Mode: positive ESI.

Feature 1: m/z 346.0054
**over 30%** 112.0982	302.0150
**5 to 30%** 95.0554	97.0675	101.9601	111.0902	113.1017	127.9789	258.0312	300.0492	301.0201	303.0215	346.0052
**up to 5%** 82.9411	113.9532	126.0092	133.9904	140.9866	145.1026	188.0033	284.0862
Fragments with one fitting formula: 111.0902 C6H11N2+. Formula candidates: C12H13ClN3O3S2+ (score 0.14, explains 58%). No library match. Observed at 6.2 min.

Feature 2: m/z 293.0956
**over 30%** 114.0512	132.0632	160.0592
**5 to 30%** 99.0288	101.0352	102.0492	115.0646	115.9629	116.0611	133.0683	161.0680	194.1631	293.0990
Ion formula probably C10H17N2O8+. The call may need more than this one scan. Observed at 6.2 min.

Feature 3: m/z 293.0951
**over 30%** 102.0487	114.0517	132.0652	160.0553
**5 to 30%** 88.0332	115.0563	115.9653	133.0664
Ion formula probably C10H17N2O8+. The call may need more than this one scan. Observed at 6.3 min.

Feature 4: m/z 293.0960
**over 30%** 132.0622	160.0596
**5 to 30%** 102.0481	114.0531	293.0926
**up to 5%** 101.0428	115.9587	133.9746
Ion formula probably C10H17N2O8+. The call may need more than this one scan. Observed at 6.3 min.

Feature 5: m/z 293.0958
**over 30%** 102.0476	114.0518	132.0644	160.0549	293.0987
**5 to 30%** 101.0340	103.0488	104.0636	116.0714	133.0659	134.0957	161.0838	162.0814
Fragments with one fitting formula: 134.0957 C9H12N+, 132.0644 C5H10NO3+, 101.0340 C3H5N2O2+. Formula: undetermined. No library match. Observed at 6.3 min.

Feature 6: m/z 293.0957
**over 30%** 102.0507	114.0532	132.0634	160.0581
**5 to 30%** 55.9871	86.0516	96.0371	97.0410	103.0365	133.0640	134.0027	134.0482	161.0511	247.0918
Ion formula C10H17N2O8+; adduct and structure open. A better scan would help confirm this. Observed at 6.4 min.

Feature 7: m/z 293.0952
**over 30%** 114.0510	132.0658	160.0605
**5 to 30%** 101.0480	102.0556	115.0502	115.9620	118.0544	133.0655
Ion formula probably C10H17N2O8+. A better scan would help confirm this. Observed at 6.5 min.

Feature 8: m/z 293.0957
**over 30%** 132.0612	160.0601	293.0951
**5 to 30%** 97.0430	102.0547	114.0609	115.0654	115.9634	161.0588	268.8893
Ion formula probably C10H17N2O8+. A better scan would help confirm this. Some main peaks are unassigned, so the spectrum may be mixed. Observed at 6.5 min.

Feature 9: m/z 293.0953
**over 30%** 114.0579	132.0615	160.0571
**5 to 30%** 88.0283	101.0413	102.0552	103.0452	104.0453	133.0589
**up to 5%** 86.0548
Ion formula C10H17N2O8+; adduct and structure open. A better scan would help confirm this. Observed at 6.5 min.

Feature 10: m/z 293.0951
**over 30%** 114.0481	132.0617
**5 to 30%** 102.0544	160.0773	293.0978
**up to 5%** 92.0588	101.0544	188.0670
Likely EDTA, O=C(O)CN(CCN(CC(=O)O)CC(=O)O)CC(=O)O (C10H16N2O8, [M+H]+). Observed at 6.6 min.

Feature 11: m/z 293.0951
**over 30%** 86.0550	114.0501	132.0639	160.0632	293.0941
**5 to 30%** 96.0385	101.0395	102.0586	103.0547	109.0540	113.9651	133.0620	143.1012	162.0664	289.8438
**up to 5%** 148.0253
Ion formula probably C10H17N2O8+. A better scan would help confirm this. Observed at 6.6 min.

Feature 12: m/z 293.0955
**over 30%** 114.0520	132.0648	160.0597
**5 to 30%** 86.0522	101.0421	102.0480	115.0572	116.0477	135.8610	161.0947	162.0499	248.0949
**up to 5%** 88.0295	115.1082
Likely EDTA, O=C(O)CN(CCN(CC(=O)O)CC(=O)O)CC(=O)O (C10H16N2O8, [M+H]+). Class: Carboxylic acids and derivatives. A better scan would help confirm this. Observed at 6.6 min.
Assigned peaks: 132.0648: C5H10NO3+ | 160.0597: C6H10NO4+
Candidates for C10H16N2O8 [M+H]+, with the chance of each: 71% EDTA, O=C(O)CN(CCN(CC(=O)O)CC(=O)O)CC(=O)O | 5% O=CC(O)N(CCN(CC(=O)O)CC(=O)O)CC(=O)O | 24% other

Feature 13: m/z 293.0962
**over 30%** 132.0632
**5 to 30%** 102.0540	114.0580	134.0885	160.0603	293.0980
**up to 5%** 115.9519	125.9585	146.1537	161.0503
Ion formula probably C10H17N2O8+. A better scan would help confirm this. Observed at 6.7 min.

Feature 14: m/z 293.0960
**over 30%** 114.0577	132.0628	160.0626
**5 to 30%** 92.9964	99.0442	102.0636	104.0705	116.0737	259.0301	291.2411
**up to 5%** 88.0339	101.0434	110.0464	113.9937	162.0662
Ion formula probably C10H17N2O8+. A better scan would help confirm this. Observed at 6.7 min.

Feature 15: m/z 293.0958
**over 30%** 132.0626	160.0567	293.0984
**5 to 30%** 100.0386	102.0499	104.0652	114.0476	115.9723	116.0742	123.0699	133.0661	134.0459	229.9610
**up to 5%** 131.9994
Ion formula probably C10H17N2O8+. A better scan would help confirm this. Observed at 6.7 min.

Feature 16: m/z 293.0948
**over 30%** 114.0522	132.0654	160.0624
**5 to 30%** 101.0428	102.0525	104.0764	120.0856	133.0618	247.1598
Tentatively EDTA, O=C(O)CN(CCN(CC(=O)O)CC(=O)O)CC(=O)O (C10H16N2O8, [M+H]+). A better scan would help confirm this. Observed at 6.7 min.
Assigned peaks: 132.0654: C5H10NO3+ | 160.0624: C9H8N2O+•
Candidates for C10H16N2O8 [M+H]+, with the chance of each: 70% EDTA, O=C(O)CN(CCN(CC(=O)O)CC(=O)O)CC(=O)O | 4% O=CC(O)N(CCN(CC(=O)O)CC(=O)O)CC(=O)O | 4% CC(=O)ON(CCN(CC(=O)O)CC(=O)O)CC(=O)O | 3% O=COCN(CCN(CC(=O)O)CC(=O)O)CC(=O)O | 19% other

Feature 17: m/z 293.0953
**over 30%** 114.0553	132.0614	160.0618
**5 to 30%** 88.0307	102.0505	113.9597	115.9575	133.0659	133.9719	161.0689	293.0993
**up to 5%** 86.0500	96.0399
Ion formula probably C10H17N2O8+. A better scan would help confirm this. Observed at 6.7 min.

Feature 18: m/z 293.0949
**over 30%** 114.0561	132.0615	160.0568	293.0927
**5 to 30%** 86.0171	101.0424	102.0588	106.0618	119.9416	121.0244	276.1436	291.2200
Ion formula C10H17N2O8+; adduct and structure open. A better scan would help confirm this. Observed at 6.8 min.

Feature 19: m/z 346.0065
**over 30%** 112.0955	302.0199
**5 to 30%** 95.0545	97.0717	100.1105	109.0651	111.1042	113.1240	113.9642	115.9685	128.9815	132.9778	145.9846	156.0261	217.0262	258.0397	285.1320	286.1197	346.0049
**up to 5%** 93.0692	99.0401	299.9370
Fragments with one fitting formula: 109.0651 C7H9O+, 100.1105 C6H14N+. Formula: undetermined. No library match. Observed at 6.8 min.

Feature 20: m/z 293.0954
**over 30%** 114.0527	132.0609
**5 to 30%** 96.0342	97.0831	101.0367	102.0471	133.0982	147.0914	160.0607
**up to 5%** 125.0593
Ion formula probably C10H17N2O8+. A better scan would help confirm this. Observed at 6.8 min.

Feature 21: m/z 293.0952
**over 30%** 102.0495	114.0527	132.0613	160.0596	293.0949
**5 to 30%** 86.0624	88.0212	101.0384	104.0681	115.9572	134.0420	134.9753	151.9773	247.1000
Ion formula probably C10H17N2O8+. A better scan would help confirm this. Observed at 6.9 min.

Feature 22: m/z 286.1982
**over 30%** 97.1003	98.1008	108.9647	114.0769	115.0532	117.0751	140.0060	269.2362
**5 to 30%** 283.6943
Formula: undetermined. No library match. Observed at 6.9 min.

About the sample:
Species: Homo sapiens
MS platform: micrOTOF-Q II
Study design: Cells infected with SARS-CoV-2 are studied by metabolomics and lipidomics using HPLC-MS to find biomarkers of the inflammatory condition.
Project: Study on the metabolomics and lipidomics approach of cells infected by SARS-CoV-2 virus
Accession: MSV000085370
